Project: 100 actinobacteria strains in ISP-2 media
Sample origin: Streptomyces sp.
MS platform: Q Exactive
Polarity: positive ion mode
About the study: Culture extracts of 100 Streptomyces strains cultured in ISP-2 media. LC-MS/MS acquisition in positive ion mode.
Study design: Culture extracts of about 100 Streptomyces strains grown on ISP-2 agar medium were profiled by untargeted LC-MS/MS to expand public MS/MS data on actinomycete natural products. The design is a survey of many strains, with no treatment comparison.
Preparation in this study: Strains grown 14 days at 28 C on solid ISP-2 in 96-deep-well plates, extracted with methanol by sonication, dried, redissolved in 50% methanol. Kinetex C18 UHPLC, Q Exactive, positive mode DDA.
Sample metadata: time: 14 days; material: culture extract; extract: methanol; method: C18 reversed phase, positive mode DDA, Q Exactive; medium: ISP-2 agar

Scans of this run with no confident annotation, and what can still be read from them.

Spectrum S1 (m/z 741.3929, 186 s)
strong (>30%): 230.1135 [C9H16N3O4+] 337.2233 365.2183 484.2918 512.2866 741.3932 [C36H53N8O9+ precursor]
medium (5-30%): 155.0815 [C7H11N2O2+] 183.1492 [C10H19N2O+] 217.1336 [C13H17N2O+] 245.1283 [C14H17N2O2+] 485.2953 513.2893 594.3246 [C27H44N7O8+] 724.3661 [C36H50N7O9+ loss of NH3]
Identity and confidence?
[M+H]+ of C36H52N8O9; a weak lead is CCC(C)C(NC(=O)C1CCCN1C(=O)CNC(=O)C1CCCN1C(=O)C(N)Cc1ccccc1)C(=O)N1CCCC1C(=O)NC(CC(N)=O)C(=O)O or something close to it. Confidence 0.55.
Candidates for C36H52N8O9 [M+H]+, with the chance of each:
- CCC(C)C(NC(=O)C1CCCN1C(=O)CNC(=O)C1CCCN1C(=O)C(N)Cc1ccccc1)C(=O)N1CCCC1C(=O)NC(CC(N)=O)C(=O)O 55%
- CC(C)CC(NC(=O)C1CCCN1C(=O)CNC(=O)C1CCCN1C(=O)C(N)Cc1ccccc1)C(=O)N1CCCC1C(=O)NC(CC(N)=O)C(=O)O (in silico) 3%
- none of these 42%

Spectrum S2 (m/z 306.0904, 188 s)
strong (>30%): 189.0329 [C6H9N2O3S+]
medium (5-30%): 112.0757 [C6H10NO+] 116.0707 [C5H10NO2+] 130.0652 [C9H8N+] 140.0705 [C7H10NO2+] 143.0274 [C5H7N2OS+] 145.0760 [C9H9N2+] 171.0222 [C6H7N2O2S+] 174.0661 [C9H8N3O+] 203.0639 [C11H11N2S+] 225.1235 306.0908 [C14H16N3O3S+ precursor]
weak (<5%): 120.0808 [C8H10N+] 203.0817 [C11H11N2O2+]
What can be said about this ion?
Tentative composition C14H16N3O3S+. Confidence 0.51.

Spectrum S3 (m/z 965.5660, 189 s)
strong (>30%): 183.1492 [C10H19N2O+] 211.1441 [C11H19N2O2+] 215.1390 [C10H19N2O3+] 308.1968 [C16H26N3O3+] 409.2447 537.3032 620.3402 638.3510 650.3871 723.4404 733.4244 751.4351 852.4824 965.5668 [C45H77N10O13+ precursor]
Best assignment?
Likely formula C45H76N10O13 ([M+H]+, ion C45H77N10O13+). Confidence 0.85.
Candidates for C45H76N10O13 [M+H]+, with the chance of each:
- CCC(C)C(N)C(=O)N1CCCC1C(=O)N1CCCC1C(=O)NC(CC(C)C)C(=O)NC(C(=O)NC(CCC(N)=O)C(=O)NC(C(=O)N1CCCC1C(=O)NC(C(=O)O)C(C)C)C(C)O)C(C)O 51%
- none of these 49%

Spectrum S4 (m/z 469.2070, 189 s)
strong (>30%): 469.2084 [C24H29N4O6+ precursor]
medium (5-30%): 114.1026 [C5H12N3+] 115.0866 [C5H11N2O+] 157.1085 [C6H13N4O+] 267.1018 [C17H15O3+] 269.1172 [C17H17O3+] 295.0965 [C18H15O4+] 313.1068 [C18H17O5+] 321.0758 [C19H13O5+] 425.2182 [C23H29N4O4+ loss of CO2] 434.1711 [C24H24N3O5+ loss of H2O + NH3] 451.1976 [C24H27N4O5+ loss of H2O]
weak (<5%): 131.1292 [C5H15N4+] 296.0999
Annotation?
Likely formula C24H28N4O6 ([M+H]+, ion C24H29N4O6+). Confidence 0.86.

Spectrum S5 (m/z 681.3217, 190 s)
strong (>30%): 582.2537 681.3222 [C32H46N6NaO9+ precursor]
medium (5-30%): 415.1405 [C22H23O8+] 564.2424 583.2562 619.2627
weak (<5%): 129.1023 229.1544 390.1452 [C22H20N3O4+] 432.1665 453.2117 536.2485 620.2661 663.3040
Identity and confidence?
Likely formula C32H46N6O9 ([M+Na]+, ion C32H46N6NaO9+). Confidence 0.81.

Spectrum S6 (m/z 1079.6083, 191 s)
strong (>30%): 638.3514 852.4822
medium (5-30%): 215.1394 [C10H19N2O3+] 308.1969 [C16H26N3O3+] 325.1871 344.1814 391.2335 409.2450 537.3019 620.3408 764.4268 834.4736 853.4850 865.4752
Which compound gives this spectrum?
[M+H]+ of C49H82N12O15; a weak lead is CCC(C)C(NC(=O)C(N)CC(N)=O)C(=O)N1CCCC1C(=O)N1CCCC1C(=O)NC(CC(C)C)C(=O)NC(C(=O)NC(CCC(N)=O)C(=O)NC(C(=O)N1CCCC1C(=O)NC(C(=O)O)C(C)C)C(C)O)C(C)O or something close to it. Confidence 0.50.
Candidates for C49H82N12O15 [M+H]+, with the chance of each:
- CCC(C)C(NC(=O)C(N)CC(N)=O)C(=O)N1CCCC1C(=O)N1CCCC1C(=O)NC(CC(C)C)C(=O)NC(C(=O)NC(CCC(N)=O)C(=O)NC(C(=O)N1CCCC1C(=O)NC(C(=O)O)C(C)C)C(C)O)C(C)O 23%
- none of these 77%

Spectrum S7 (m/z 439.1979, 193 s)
strong (>30%): 439.1978 [C23H27N4O5+ precursor]
medium (5-30%): 114.1026 [C5H12N3+] 157.1084 [C6H13N4O+] 265.0859 [C17H13O3+] 291.0652 [C18H11O4+] 395.2078 [C22H27N4O3+ loss of CO2] 404.1606 [C23H22N3O4+ loss of H2O + NH3] 421.1871 [C23H25N4O4+ loss of H2O]
weak (<5%): 115.0866 [C5H11N2O+] 140.0818 [C6H10N3O+] 239.1067 [C16H15O2+] 266.0892 276.0536 283.0963 [C17H15O4+]
Which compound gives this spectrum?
Likely formula C23H26N4O5 ([M+H]+, ion C23H27N4O5+). Confidence 0.82.
Candidates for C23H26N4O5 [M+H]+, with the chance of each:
- NC(N)=NCCCCNC(=O)C=Cc1ccc2c(c1)C(C(=O)O)C(c1ccc(O)cc1)O2 9%
- NC(N)=NCCCCNC(=O)C1c2cc(C=CC(=O)O)ccc2OC1c1ccc(O)cc1 9%
- N=C(N)NCCCCNC(=O)C1C(=Cc2ccc(O)cc2)C(=O)OC1c1ccc(O)cc1 (in silico) 3%
- none of these 79%

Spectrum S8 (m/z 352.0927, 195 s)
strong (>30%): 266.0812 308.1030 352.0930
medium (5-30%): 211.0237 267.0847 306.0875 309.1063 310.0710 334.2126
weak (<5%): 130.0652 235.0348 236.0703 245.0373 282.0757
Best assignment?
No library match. Formula: undetermined. Mass differences fit CO2 to 308.1030, CH2O2 to 306.0875.

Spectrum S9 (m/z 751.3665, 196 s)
strong (>30%): 166.0863 [C9H12NO2+] 169.1335 [C9H17N2O+] 197.1284 [C10H17N2O2+] 233.1284 [C13H17N2O2+] 261.1234 [C14H17N2O3+] 263.1390 [C14H19N2O3+] 326.1710 [C15H24N3O5+] 489.2344 [C24H33N4O7+]
medium (5-30%): 136.0757 [C8H10NO+] 342.1812 [C19H24N3O3+] 360.1917 [C19H26N3O4+] 461.2394 490.2377 751.3659 [C38H51N6O10+ precursor]
Annotation?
[M+H]+ of C38H50N6O10; probably CC(C)C(NC(=O)C1CCCN1C(=O)C(N)Cc1ccc(O)cc1)C(=O)NC(CCC(=O)O)C(=O)N1CCCC1C(=O)NC(Cc1ccccc1)C(=O)O or a near isomer. Confidence 0.79.
Candidates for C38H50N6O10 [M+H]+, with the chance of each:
- CC(C)C(NC(=O)C1CCCN1C(=O)C(N)Cc1ccc(O)cc1)C(=O)NC(CCC(=O)O)C(=O)N1CCCC1C(=O)NC(Cc1ccccc1)C(=O)O 79%
- none of these 21%

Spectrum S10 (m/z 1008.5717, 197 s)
strong (>30%): 226.1186 [C10H16N3O3+] 339.2027 468.2453 567.3138 581.3293 680.3979 779.4659
medium (5-30%): 101.0709 [C4H9N2O+] 230.1135 [C9H16N3O4+] 325.1870 438.2710 652.4028 681.4009 751.4713
What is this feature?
[M+H]+ of C46H77N11O14; a weak lead is CCC(C)C(NC(=O)C(CCC(=O)O)NC(=O)C(CC(C)C)NC(=O)C(CCC(N)=O)NC(=O)C1CCCN1C(=O)C(N)C(C)C)C(=O)NC(C(=O)N1CCCC1C(=O)NC(CC(N)=O)C(=O)O)C(C)C or something close to it. Confidence 0.51.
Candidates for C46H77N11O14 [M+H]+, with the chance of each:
- CCC(C)C(NC(=O)C(CCC(=O)O)NC(=O)C(CC(C)C)NC(=O)C(CCC(N)=O)NC(=O)C1CCCN1C(=O)C(N)C(C)C)C(=O)NC(C(=O)N1CCCC1C(=O)NC(CC(N)=O)C(=O)O)C(C)C 26%
- none of these 74%

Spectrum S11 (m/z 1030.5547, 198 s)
strong (>30%): 1013.5279 [C46H74N10NaO14+ loss of NH3] 1030.5541 [C46H77N11NaO14+ precursor]
medium (5-30%): 916.5119 941.5438 1014.5292
weak (<5%): 263.1394 311.0017 464.2495 472.2788 589.2952 834.4346 946.0828 995.5261 1012.5467 [C46H75N11NaO13+ loss of H2O]
Annotation?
[M+Na]+ of C46H77N11O14; a weak lead is CCC(C)C(NC(=O)C(CCC(=O)O)NC(=O)C(CC(C)C)NC(=O)C(CCC(N)=O)NC(=O)C1CCCN1C(=O)C(N)C(C)C)C(=O)NC(C(=O)N1CCCC1C(=O)NC(CC(N)=O)C(=O)O)C(C)C or something close to it. This ion alone may not settle the call. Confidence 0.51.

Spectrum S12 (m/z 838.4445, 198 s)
strong (>30%): 230.1134 [C9H16N3O4+] 337.2233 365.2183 594.3246 838.4442 [C41H60N9O10+ precursor]
medium (5-30%): 155.0813 [C7H11N2O2+] 183.1492 [C10H19N2O+] 245.1281 [C14H17N2O2+] 252.1340 [C12H18N3O3+] 577.2982 581.3438 595.3271 609.3393 741.3916 [C36H53N8O9+ loss of C5H7NO]
What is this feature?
[M+H]+ of C41H59N9O10; a weak lead is CCC(C)C(NC(=O)C1CCCN1C(=O)CNC(=O)C1CCCN1C(=O)C(Cc1ccccc1)NC(=O)C1CCCN1)C(=O)N1CCCC1C(=O)NC(CC(N)=O)C(=O)O or something close to it. Confidence 0.51.
Candidates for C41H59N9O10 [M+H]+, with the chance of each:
- CCC(C)C(NC(=O)C1CCCN1C(=O)CNC(=O)C1CCCN1C(=O)C(Cc1ccccc1)NC(=O)C1CCCN1)C(=O)N1CCCC1C(=O)NC(CC(N)=O)C(=O)O 51%
- CC(C)CC(NC(=O)C1CCCN1C(=O)CNC(=O)C1CCCN1C(=O)C(Cc1ccccc1)NC(=O)C1CCCN1)C(=O)N1CCCC1C(=O)NC(CC(N)=O)C(=O)O (in silico) 5%
- none of these 44%

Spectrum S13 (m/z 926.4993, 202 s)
strong (>30%): 455.2654 554.3338 583.3240 654.3975 682.3925 827.4299 [C40H59N8O11+ loss of C5H9NO]
medium (5-30%): 169.1336 [C9H17N2O+] 197.1284 [C10H17N2O2+] 245.1132 [C10H17N2O5+] 245.1284 [C14H17N2O2+] 342.1814 [C19H24N3O3+] 355.1612 486.2716 683.3953
Which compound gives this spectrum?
[M+H]+ of C45H67N9O12; a weak lead is CCC(C)C(NC(=O)C(Cc1ccccc1)NC(=O)C1CCCN1C(=O)C1CCCN1C(=O)C(N)C(C)C)C(=O)NC(CCC(N)=O)C(=O)N1CCCC1C(=O)NC(CCC(=O)O)C(=O)O or something close to it. Confidence 0.51.

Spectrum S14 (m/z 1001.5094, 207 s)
strong (>30%): 230.1135 [C9H16N3O4+] 337.2233 365.2184 594.3248 744.4078 772.4030 1001.5089 [C50H69N10O12+ precursor]
medium (5-30%): 183.1492 [C10H19N2O+] 252.1343 [C12H18N3O3+] 261.1233 [C14H17N2O3+] 528.2816 577.2978 741.3925 984.4824 [C50H66N9O12+ loss of NH3]
Best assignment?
[M+H]+ of C50H68N10O12; a weak lead is CCC(C)C(NC(=O)C1CCCN1C(=O)CNC(=O)C1CCCN1C(=O)C(Cc1ccccc1)NC(=O)C1CCCN1C(=O)C(N)Cc1ccc(O)cc1)C(=O)N1CCCC1C(=O)NC(CC(N)=O)C(=O)O or something close to it. Confidence 0.51.
Candidates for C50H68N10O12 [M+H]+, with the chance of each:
- CCC(C)C(NC(=O)C1CCCN1C(=O)CNC(=O)C1CCCN1C(=O)C(Cc1ccccc1)NC(=O)C1CCCN1C(=O)C(N)Cc1ccc(O)cc1)C(=O)N1CCCC1C(=O)NC(CC(N)=O)C(=O)O 38%
- none of these 62%

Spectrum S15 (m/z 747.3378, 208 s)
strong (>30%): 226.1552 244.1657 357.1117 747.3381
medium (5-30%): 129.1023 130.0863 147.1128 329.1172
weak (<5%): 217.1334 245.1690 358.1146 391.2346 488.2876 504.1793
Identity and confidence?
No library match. Formula: undetermined. Small ions: 147.1128 C6H15N2O2+, 130.0863 C6H12NO2+.

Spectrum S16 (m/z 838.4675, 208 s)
strong (>30%): 169.1336 [C9H17N2O+] 215.1392 [C10H19N2O3+] 409.2083 437.2032
medium (5-30%): 155.0815 [C7H11N2O2+] 272.1605 310.2126 [C16H28N3O3+] 338.1345 367.2342 385.2447 438.2062 550.2869 581.3661 607.3086
What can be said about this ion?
Tentative composition C38H64N9O12+. This ion alone may not settle the call. Confidence 0.87.

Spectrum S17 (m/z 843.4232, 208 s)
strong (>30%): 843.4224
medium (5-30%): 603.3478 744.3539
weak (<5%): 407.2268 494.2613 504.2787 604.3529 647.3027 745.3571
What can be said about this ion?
Likely formula C38H60N8O12 ([M+Na]+, ion C38H60N8NaO12+). This ion alone may not settle the call. Confidence 0.87.

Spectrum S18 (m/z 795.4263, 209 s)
strong (>30%): 230.1136 354.1660 439.2552 467.2502
medium (5-30%): 197.1285 [C10H17N2O2+] 213.0869 [C9H13N2O4+] 225.1234 [C11H17N2O3+] 243.1340 329.1819 440.2579
weak (<5%): 133.0607 326.1713 355.1700 468.2537
What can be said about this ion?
Likely formula C36H58N8O12 ([M+H]+, ion C36H59N8O12+). Confidence 0.78.
Candidates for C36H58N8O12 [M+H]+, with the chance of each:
- CCC(C)C(NC(=O)C(CCC(=O)O)NC(=O)C(CC(C)C)NC(=O)C1CCC(=O)N1)C(=O)NC(C(=O)N1CCCC1C(=O)NC(CC(N)=O)C(=O)O)C(C)C (in silico) 8%
- CCC(C)C(NC(=O)C1CCC(=O)N1)C(=O)NC(CCC(=O)O)C(=O)NC(C(=O)NC(C(=O)N1CCCC1C(=O)NC(CC(N)=O)C(=O)O)C(C)C)C(C)CC (in silico) 3%
- none of these 89%

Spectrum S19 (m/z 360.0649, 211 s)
strong (>30%): 239.0274 [C13H7N2OS+] 241.0430 [C13H9N2OS+] 267.0223 285.0328 [C14H9N2O3S+ (piece *C(=O)C1=NC(C(=O)O)=C(c2c[nH]c3ccccc23)SC1)] 342.0544 [C16H12N3O4S+ loss of H2O]
medium (5-30%): 160.0215 [C9H6NS+] 208.0631 242.0464 296.0488 [C15H10N3O2S+ loss of CH2O2 + H2O] 314.0594 [C15H12N3O3S+ loss of CH2O2] 343.0576
weak (<5%): 240.0309 257.0377 286.0361
What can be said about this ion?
Likely Indolokine A8, O=C(O)CNC(=O)C1=NC(C(=O)O)=C(c2c[nH]c3ccccc23)SC1 (C16H13N3O5S, [M+H]+). Confidence 0.74.
Candidates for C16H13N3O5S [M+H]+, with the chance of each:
- Indolokine A8, O=C(O)CNC(=O)C1=NC(C(=O)O)=C(c2c[nH]c3ccccc23)SC1 74%
- none of these 26%

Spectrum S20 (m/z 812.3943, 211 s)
strong (>30%): 302.1499 [C16H20N3O3+] 396.2243 398.1671 511.2511
medium (5-30%): 213.0870 [C9H13N2O4+] 266.1138 283.1400 284.1243 381.1404 415.2341 466.2298 483.2563 494.2244 512.2545
What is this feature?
Likely formula C38H53N9O11 ([M+H]+, ion C38H54N9O11+). Confidence 0.78.

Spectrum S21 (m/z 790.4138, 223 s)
strong (>30%): 229.1548 [C11H21N2O3+] 383.2290
medium (5-30%): 120.0808 [C8H10N+] 136.0757 [C8H10NO+] 155.0815 [C7H11N2O2+] 233.1285 [C13H17N2O2+] 245.1285 [C14H17N2O2+] 261.1234 [C14H17N2O3+] 286.1761 337.2234 384.2322 408.1917 530.2973 [C27H40N5O6+] 790.4131 [C41H56N7O9+ precursor]
What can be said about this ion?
[M+H]+ of C41H55N7O9; probably CCC(C)C(NC(=O)C1CCCN1C(=O)CNC(=O)C1CCCN1C(=O)C(Cc1ccccc1)NC(=O)C1CCCN1C(=O)C(N)Cc1ccc(O)cc1)C(=O)O or a near isomer. Confidence 0.73.
Candidates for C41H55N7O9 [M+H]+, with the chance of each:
- CCC(C)C(NC(=O)C1CCCN1C(=O)CNC(=O)C1CCCN1C(=O)C(Cc1ccccc1)NC(=O)C1CCCN1C(=O)C(N)Cc1ccc(O)cc1)C(=O)O 73%
- none of these 27%

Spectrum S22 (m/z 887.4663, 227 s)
strong (>30%): 337.2235 365.2185 480.2818 887.4666 [C46H63N8O10+ precursor]
medium (5-30%): 155.0815 [C7H11N2O2+] 183.1492 [C10H19N2O+] 211.1441 [C11H19N2O2+] 233.1285 [C13H17N2O2+] 252.1346 [C12H18N3O3+] 261.1234 [C14H17N2O3+] 512.2870 627.3505 744.4089 772.4019
What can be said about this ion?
Likely formula C46H62N8O10 ([M+H]+, ion C46H63N8O10+). Confidence 0.78.
Candidates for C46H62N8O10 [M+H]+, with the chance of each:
- CCC(C)C(NC(=O)C1CCCN1C(=O)CNC(=O)C1CCCN1C(=O)C(Cc1ccccc1)NC(=O)C1CCCN1C(=O)C(N)Cc1ccc(O)cc1)C(=O)N1CCCC1C(=O)O 30%
- CC(C)CC(NC(=O)C1CCCN1C(=O)CNC(=O)C1CCCN1C(=O)C(Cc1ccccc1)NC(=O)C1CCCN1C(=O)C(N)Cc1ccc(O)cc1)C(=O)N1CCCC1C(=O)O (in silico) 3%
- none of these 67%

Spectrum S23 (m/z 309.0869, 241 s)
strong (>30%): 281.0921 [C16H13N2O3+ loss of CO] 309.0869 [C17H13N2O4+ precursor]
medium (5-30%): 263.0815 [C16H11N2O2+ loss of CH2O2]
weak (<5%): 206.0838 264.0851 282.0956
Best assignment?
Likely Flazin, O=C(O)c1cc2c([nH]c3ccccc32)c(-c2ccc(CO)o2)n1 (C17H12N2O4, [M+H]+). Confidence 0.76.
Candidates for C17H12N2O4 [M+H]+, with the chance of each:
- Flazin, O=C(O)c1cc2c([nH]c3ccccc32)c(-c2ccc(CO)o2)n1 76%
- none of these 24%

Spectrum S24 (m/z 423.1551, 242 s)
strong (>30%): 120.0808 [C8H10N+] 186.0913 [C12H12NO+] 230.0812 [C13H12NO3+]
medium (5-30%): 184.0757 [C12H10NO+] 187.0947 331.1439 [C21H19N2O2+ loss of C2H4O4] 377.1492 [C22H21N2O4+ loss of CH2O2]
weak (<5%): 380.1964 423.1531 [C23H23N2O6+ precursor]
Which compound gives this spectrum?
Likely formula C23H22N2O6 ([M+H]+, ion C23H23N2O6+). Confidence 0.77.

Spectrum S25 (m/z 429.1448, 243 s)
strong (>30%): 339.1491 [C23H19N2O+ loss of C2H2O4] 383.1390 [C24H19N2O3+ loss of CH2O2] 411.1339 [C25H19N2O4+ loss of H2O]
medium (5-30%): 156.0808 [C11H10N+] 206.0963 [C15H12N+] 322.1463 340.1525 366.1361 [C24H18N2O2+•] 384.1426 393.1232 [C25H17N2O3+ loss of 2 H2O] 412.1371 429.1444 [C25H21N2O5+ precursor]
weak (<5%): 365.1284 [C24H17N2O2+ loss of CH2O2 + H2O] 394.1284
Which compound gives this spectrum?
Likely formula C25H20N2O5 ([M+H]+, ion C25H21N2O5+). Confidence 0.80.

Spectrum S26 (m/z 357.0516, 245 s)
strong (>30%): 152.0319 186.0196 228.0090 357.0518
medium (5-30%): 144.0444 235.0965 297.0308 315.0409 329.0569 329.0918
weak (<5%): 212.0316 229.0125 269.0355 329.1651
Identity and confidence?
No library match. Tentative formulas, best first: C15H14N2NaO5S+, score 0.09. Mass differences fit C5H7NO3 to 228.0090.

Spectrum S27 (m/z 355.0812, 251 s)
strong (>30%): 355.0814 [C19H15O7+ precursor]
medium (5-30%): 337.0704 [C19H13O6+ loss of H2O]
weak (<5%): 105.0336 [C7H5O+] 118.0414 [C8H6O+•] 123.0804 139.1121 144.0444 174.0549 247.0753 [C17H11O2+] 275.0703 [C18H11O3+ loss of CH4O4] 292.0966 293.0805 [C18H13O4+ loss of CH2O3] 308.9000 338.0736
Which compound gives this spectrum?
Tentative composition C19H15O7+. Confidence 0.67.

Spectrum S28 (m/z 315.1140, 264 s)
strong (>30%): 198.0562 [C9H9FNO3+]
medium (5-30%): 136.0758 [C8H10NO+] 140.0506 [C7H7FNO+] 174.0551 [C10H8NO2+] 179.0704 [C10H11O3+] 196.0969 254.1175 [C16H16NO2+ loss of CFNO] 315.1139 [C17H16FN2O3+ precursor]
weak (<5%): 132.1019 137.0790 166.0300 199.0598 255.1106 297.1227
What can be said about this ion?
Likely formula C17H15FN2O3 ([M+H]+, ion C17H16FN2O3+). Confidence 0.70.

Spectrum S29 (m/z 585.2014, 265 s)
strong (>30%): 322.1009 [C18H16N3OS+] 438.1482 [C23H24N3O4S+] 451.1436 456.1590 [C23H26N3O5S+] 567.1910 [C28H31N4O7S+ loss of H2O]
medium (5-30%): 130.0499 [C5H8NO3+] 323.1042 420.1376 [C23H22N3O3S+] 424.1866 439.1515 457.1627 568.1937 585.2009 [C28H33N4O8S+ precursor]
weak (<5%): 452.1459
What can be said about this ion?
Tentative composition C28H33N4O8S+. This scan alone may not settle the call. Confidence 0.78.
